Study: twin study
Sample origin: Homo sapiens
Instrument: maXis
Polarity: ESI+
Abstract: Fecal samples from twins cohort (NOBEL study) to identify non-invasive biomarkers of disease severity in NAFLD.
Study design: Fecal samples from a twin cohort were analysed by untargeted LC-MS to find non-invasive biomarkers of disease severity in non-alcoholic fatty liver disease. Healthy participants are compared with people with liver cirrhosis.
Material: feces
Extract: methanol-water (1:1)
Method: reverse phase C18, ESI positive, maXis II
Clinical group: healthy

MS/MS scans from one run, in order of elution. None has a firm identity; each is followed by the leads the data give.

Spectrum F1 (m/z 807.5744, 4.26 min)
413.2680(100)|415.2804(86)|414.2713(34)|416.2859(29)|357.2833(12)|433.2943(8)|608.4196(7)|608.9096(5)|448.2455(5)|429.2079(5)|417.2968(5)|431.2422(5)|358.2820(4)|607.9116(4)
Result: Ion formula C48H80NaO8+; adduct and structure open.

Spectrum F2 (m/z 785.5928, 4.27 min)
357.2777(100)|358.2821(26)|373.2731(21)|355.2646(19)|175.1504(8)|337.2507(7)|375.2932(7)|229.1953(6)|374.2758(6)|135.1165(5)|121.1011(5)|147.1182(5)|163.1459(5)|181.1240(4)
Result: Ion formula C48H81O8+; adduct and structure open. A better scan would help confirm this. Confidence 0.97.
Assigned peaks: 121.1011 C9H13+ | 135.1165 C10H15+ | 337.2507 C24H33O+ | 357.2777 C24H37O2+

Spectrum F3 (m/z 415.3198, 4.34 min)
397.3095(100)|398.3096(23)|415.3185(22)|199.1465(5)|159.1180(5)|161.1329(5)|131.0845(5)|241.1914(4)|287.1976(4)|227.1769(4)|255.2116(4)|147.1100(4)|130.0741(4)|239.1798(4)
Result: Ion formula C27H43O3+; adduct and structure open. A better scan would help confirm this.

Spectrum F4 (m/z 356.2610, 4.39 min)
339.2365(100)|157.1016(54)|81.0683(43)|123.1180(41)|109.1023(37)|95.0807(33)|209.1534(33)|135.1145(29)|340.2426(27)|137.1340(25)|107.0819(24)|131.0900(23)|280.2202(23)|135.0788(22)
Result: Ion formula probably C20H38NO2S+. A better scan would help confirm this.

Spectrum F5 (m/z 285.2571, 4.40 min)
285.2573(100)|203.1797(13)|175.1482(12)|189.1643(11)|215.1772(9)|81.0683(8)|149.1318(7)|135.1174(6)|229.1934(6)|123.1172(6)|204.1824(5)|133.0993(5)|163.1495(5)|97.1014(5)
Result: Ion formula probably C21H33+. A better scan would help confirm this.

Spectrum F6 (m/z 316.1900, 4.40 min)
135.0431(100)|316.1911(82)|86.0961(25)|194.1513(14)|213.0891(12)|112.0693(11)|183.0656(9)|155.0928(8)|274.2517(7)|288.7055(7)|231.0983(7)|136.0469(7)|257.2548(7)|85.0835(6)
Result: Fragments with one fitting formula: 86.0961 C5H12N+. Possible markers: 86.0961 (leucine or isoleucine immonium). Ranked ion formulas (unconfirmed): C19H26NO3+ 0.48.

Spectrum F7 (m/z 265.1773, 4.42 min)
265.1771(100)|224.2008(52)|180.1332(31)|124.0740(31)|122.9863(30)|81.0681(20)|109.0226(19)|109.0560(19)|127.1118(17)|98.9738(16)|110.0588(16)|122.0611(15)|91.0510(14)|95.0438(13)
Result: Ion formula C14H26NaO3+; adduct and structure open. Another ion of the same compound would help confirm this.

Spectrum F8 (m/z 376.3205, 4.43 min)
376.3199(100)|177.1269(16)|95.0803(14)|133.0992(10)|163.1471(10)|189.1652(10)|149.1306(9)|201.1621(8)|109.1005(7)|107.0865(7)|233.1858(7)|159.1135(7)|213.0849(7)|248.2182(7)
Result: Ion formula C24H42NO2+; adduct and structure open.

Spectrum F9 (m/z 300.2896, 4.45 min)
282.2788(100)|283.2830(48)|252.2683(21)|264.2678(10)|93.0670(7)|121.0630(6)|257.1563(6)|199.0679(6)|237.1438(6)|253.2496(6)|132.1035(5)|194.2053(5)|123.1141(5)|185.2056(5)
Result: Ion formula C18H38NO2+; adduct and structure open.

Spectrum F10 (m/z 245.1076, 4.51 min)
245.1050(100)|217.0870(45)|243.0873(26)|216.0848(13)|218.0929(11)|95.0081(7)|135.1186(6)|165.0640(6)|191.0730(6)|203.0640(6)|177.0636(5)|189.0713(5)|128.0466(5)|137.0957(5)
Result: Ion formula probably C17H13N2+. A better scan would help confirm this.

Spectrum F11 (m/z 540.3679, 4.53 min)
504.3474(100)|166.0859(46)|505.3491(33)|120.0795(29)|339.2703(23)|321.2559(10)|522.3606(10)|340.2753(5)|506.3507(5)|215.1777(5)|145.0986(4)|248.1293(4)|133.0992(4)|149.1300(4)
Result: Ion formula C33H50NO5+; adduct and structure open. A better scan would help confirm this.

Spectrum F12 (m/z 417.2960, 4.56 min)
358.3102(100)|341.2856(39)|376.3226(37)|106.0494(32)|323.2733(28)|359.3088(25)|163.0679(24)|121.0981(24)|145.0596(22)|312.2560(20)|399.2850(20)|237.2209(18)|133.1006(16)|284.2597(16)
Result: Ion formula probably C21H41N2O6+. A better scan would help confirm this. Much of the strong signal is not assigned to this ion.

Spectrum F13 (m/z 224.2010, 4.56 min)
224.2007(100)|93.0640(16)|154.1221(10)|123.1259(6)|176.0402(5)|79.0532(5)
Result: Ion formula probably C14H26NO+. A better scan would help confirm this.

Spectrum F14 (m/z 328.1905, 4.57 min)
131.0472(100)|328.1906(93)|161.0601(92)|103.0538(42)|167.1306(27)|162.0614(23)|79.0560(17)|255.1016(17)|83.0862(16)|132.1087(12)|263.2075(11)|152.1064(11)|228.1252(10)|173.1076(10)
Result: Ion formula probably C20H26NO3+.

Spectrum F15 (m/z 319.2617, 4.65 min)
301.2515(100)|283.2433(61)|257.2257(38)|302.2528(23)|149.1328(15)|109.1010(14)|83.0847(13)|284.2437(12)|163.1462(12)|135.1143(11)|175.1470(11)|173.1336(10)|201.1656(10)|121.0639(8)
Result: Ion formula probably C21H35O2+. Confidence 0.67.
Ranked candidates: Pregnanetriol, CC(O)C1(O)CCC2C3CCC4CC(O)CCC4(C)C3CCC21C as [M+H-H2O]+ 0.08 | 3alpha-hydroxy-5alpha-pregnan-20-one, CC(=O)C1CCC2C3CCC4CC(O)CCC4(C)C3CCC12C as [M+H]+ 0.04 | 5alpha-pregnan-20beta-ol-3-one, CC(O)C1CCC2C3CCC4CC(=O)CCC4(C)C3CCC12C as [M+H]+ 0.03 | none of these 0.85
Assigned peaks: 83.0847 C6H11+ | 109.1010 C8H13+ | 121.0639 C8H9O+ | 163.1462 C12H19+ | 175.1470 C13H19+ | 257.2257 C19H29+ | 301.2515 C21H33O+

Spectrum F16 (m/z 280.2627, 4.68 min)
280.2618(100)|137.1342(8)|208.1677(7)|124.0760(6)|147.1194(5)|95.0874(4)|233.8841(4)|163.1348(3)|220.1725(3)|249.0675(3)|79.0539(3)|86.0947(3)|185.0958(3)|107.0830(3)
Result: Ion formula probably C18H34NO+. A better scan would help confirm this.

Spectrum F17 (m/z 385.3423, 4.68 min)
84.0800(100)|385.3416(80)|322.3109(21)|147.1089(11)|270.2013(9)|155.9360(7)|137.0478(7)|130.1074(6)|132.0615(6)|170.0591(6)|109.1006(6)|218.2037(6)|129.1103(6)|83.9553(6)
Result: [M+H]+ of C22H44N2O3; a weak lead is Lys-C16:0, CCCCCCCCCCCCCCCC(=O)NC(CCCCN)C(=O)O or something close to it. Likely class: Carboxylic acids and derivatives. Confidence 0.58.
Ranked candidates for C22H44N2O3 [M+H]+: Lys-C16:0, CCCCCCCCCCCCCCCC(=O)NC(CCCCN)C(=O)O 0.10 | 2-amino-6-(hexadecanoylamino)hexanoic acid, CCCCCCCCCCCCCCCC(=O)NCCCCC(N)C(=O)O 0.10 | none of these 0.80
Assigned peaks: 84.0800 C5H10N+ | 109.1006 C8H13+ | 385.3416 precursor

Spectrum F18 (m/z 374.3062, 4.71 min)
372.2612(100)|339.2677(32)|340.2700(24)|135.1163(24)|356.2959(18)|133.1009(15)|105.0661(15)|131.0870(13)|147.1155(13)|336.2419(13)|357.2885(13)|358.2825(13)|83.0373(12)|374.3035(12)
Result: Ion formula C24H40NO2+; adduct and structure open. A better scan would help confirm this. Much of the strong signal is not assigned to this ion.

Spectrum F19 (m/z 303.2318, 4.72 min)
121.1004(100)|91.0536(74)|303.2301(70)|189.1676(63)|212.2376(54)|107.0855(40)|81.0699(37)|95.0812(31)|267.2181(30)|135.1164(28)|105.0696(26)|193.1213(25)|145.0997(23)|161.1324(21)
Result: Ion formula C20H31O2+; adduct and structure open.

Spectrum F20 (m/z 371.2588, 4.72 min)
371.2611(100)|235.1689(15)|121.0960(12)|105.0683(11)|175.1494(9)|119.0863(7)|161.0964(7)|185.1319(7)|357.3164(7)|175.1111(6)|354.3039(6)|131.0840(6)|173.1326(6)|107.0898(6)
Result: Fragments with one fitting formula: 121.0960 C4H13N2O2+.

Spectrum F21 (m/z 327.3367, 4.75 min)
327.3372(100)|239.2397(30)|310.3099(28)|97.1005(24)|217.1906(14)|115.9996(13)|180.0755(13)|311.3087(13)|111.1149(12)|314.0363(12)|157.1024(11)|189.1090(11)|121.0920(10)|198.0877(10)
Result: Fragments with one fitting formula: 97.1005 C7H13+.

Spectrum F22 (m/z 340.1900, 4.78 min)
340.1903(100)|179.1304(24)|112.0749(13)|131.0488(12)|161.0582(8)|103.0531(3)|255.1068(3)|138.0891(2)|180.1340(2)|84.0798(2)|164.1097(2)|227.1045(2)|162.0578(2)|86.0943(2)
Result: Ion formula probably C21H26NO3+. A better scan would help confirm this. Confidence 0.79.
Assigned peaks: 84.0798 C5H10N+ | 103.0531 C8H7+ | 112.0749 C6H10NO+ | 131.0488 C9H7O+ | 161.0582 C10H9O2+ | 179.1304 C11H17NO+• | 227.1045 C15H15O2+ | 340.1903 precursor

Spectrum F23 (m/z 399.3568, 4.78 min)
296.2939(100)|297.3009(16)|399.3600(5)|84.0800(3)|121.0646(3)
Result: [M+H]+ of C23H46N2O3; probably pendecamaine, CCCCCCCCCCCCCCCC(=O)NCCC[N+](C)(C)CC(=O)[O-] or a near isomer. Likely class: Carboxylic acids and derivatives. Confidence 0.78.
Ranked candidates for C23H46N2O3 [M+H]+: pendecamaine, CCCCCCCCCCCCCCCC(=O)NCCC[N+](C)(C)CC(=O)[O-] 0.78 | none of these 0.22
Assigned peaks: 296.2939 C19H38NO+ | 399.3600 precursor

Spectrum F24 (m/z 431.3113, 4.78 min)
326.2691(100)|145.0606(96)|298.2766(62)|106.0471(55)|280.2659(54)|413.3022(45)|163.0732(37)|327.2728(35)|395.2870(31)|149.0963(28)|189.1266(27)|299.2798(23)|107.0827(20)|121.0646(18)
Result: Ion formula probably C22H43N2O6+.

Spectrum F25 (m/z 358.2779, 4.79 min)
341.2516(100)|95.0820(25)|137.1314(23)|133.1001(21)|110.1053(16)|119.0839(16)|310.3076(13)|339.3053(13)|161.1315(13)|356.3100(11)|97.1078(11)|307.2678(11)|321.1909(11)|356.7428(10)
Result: Ion formula probably C20H40NO2S+. A better scan would help confirm this.

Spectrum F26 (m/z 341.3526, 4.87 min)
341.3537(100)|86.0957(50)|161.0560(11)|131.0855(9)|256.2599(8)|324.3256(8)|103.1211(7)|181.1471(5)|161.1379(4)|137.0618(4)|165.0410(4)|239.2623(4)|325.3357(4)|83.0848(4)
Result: Mass differences fit NH3 to 324.3256. Fragments with one fitting formula: 86.0957 C5H12N+, 83.0848 C6H11+. Possible markers: 86.0957 (leucine or isoleucine immonium). Ranked ion formulas (unconfirmed): C21H45N2O+ 0.18. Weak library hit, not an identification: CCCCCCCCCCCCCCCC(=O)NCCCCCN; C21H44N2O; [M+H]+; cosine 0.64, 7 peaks.

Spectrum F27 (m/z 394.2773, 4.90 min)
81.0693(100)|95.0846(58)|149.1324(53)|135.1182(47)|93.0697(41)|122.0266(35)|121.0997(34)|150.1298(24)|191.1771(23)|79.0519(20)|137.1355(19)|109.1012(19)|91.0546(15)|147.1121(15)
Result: Ion C23H40NO2S+, likely [M+H]+ of C23H39NO2S; structure open. Likely class: Prenol lipids. A better scan would help confirm this. Confidence 0.92.
Ranked candidates for C23H39NO2S [M+H]+: S-geranylgeranyl-cysteine, CC(C)=CCCC(C)=CCCC(C)=CCCC(C)=CCSCC(N)C(=O)O 0.40 | CC(C)=CCCC(C)=CCC(C=C(C)CCC=C(C)C)SCC(N)C(=O)O 0.05 | CC(C)=CCCC(C)=CCCC(C)=CCCC(C)=CCNC(CS)C(=O)O 0.05 | none of these 0.50
Assigned peaks: 81.0693 C6H9+ | 91.0546 C7H7+ | 93.0697 C7H9+ | 95.0846 C7H11+ | 109.1012 C8H13+ | 121.0997 C9H13+ | 122.0266 C3H8NO2S+ | 149.1324 C11H17+

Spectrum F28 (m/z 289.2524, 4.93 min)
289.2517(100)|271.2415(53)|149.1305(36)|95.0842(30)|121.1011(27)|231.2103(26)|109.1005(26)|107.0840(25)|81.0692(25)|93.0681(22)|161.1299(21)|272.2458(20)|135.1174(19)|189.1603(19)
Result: Ion formula C20H33O+; adduct and structure open. A better scan would help confirm this.

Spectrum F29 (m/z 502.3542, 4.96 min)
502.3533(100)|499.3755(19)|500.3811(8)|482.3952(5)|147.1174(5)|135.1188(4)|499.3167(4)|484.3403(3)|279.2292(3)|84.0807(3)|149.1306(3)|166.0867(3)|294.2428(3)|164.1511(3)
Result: Mass differences fit H2O to 484.3403. Fragments with one fitting formula: 84.0807 C5H10N+. Possible markers: 84.0807 (lysine or pipecolate immonium).
